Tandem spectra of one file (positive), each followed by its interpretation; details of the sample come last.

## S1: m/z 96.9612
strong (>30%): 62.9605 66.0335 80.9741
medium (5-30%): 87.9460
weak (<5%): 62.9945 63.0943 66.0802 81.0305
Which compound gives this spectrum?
Likely inorganic or metal-containing ion. A better scan would help confirm this. Retention time: 0.1 min.

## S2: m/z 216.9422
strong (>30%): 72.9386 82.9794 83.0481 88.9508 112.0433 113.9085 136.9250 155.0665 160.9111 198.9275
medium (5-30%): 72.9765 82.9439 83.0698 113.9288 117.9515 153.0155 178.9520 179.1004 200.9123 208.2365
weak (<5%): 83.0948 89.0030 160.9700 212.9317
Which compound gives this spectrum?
Likely inorganic or metal-containing ion. Retention time: 0.4 min.

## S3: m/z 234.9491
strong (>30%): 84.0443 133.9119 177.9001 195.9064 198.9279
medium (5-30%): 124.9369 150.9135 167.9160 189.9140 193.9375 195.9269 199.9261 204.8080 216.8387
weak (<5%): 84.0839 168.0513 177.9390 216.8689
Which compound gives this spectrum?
Likely inorganic or metal-containing ion. Retention time: 0.4 min.

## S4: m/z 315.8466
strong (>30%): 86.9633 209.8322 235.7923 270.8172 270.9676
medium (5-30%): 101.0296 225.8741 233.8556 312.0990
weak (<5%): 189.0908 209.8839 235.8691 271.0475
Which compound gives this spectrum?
Likely inorganic or metal-containing ion. Retention time: 0.5 min.

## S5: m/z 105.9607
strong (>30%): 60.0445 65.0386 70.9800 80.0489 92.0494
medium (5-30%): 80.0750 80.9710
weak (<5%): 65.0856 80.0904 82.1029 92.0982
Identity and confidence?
Unknown. Retention time: 0.6 min.

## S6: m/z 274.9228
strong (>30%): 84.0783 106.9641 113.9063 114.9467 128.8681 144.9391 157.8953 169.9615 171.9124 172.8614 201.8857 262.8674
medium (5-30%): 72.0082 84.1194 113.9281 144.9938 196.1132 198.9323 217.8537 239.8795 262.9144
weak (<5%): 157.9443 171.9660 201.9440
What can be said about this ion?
Likely inorganic or metal-containing ion. Retention time: 0.6 min.

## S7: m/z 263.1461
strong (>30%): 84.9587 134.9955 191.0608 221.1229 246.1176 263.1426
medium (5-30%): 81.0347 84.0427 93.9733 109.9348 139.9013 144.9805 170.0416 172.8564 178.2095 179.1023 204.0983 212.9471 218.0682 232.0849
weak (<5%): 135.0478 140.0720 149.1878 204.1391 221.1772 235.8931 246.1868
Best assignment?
Best ion formula, uncertain: C8H19N6O4+. Retention time: 0.8 min.

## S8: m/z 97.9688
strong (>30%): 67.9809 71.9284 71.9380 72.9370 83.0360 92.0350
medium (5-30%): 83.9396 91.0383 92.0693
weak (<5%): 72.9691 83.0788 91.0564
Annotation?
Likely inorganic or metal-containing ion. A better scan would help confirm this. Retention time: 0.9 min.

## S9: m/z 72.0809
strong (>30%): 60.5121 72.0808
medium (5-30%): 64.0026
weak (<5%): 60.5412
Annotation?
Composition C4H10N+; not identified further. A better scan would help confirm this. Retention time: 0.9 min.

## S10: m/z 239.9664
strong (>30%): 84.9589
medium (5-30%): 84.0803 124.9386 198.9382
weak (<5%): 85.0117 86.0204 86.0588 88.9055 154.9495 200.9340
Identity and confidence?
Likely inorganic or metal-containing ion. Retention time: 0.9 min.

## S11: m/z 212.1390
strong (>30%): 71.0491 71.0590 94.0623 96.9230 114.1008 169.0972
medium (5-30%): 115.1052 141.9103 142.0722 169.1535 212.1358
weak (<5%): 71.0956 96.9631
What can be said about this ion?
Composition C10H18N3O2+; not identified further. A better scan would help confirm this. Retention time: 1.3 min.

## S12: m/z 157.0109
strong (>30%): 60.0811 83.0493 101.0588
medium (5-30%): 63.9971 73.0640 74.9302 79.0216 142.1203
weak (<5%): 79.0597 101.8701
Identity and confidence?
No confident match or formula. Retention time: 1.3 min.

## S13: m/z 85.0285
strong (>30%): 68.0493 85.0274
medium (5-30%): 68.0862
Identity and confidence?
Composition C4H5O2+; not identified further. Possibly formed in the source. Some main peaks are unassigned, so the spectrum may be mixed. Retention time: 1.4 min.

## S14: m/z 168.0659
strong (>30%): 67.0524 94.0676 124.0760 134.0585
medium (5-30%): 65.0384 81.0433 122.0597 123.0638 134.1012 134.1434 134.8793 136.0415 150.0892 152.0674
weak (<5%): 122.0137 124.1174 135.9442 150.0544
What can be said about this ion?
C8H10NO3+; most likely C8H9NO3 as [M+H]+. No structure assigned. Retention time: 1.5 min.

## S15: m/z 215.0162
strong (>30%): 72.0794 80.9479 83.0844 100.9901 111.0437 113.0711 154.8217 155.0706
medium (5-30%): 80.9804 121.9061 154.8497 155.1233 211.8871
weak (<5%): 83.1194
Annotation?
No annotation. Retention time: 1.5 min.

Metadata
Species: Homo sapiens
MS platform: 6540 Q-TOF LC/MS
Treatment: IL-12/IL-18 cytokines
Time: 16 h
Material: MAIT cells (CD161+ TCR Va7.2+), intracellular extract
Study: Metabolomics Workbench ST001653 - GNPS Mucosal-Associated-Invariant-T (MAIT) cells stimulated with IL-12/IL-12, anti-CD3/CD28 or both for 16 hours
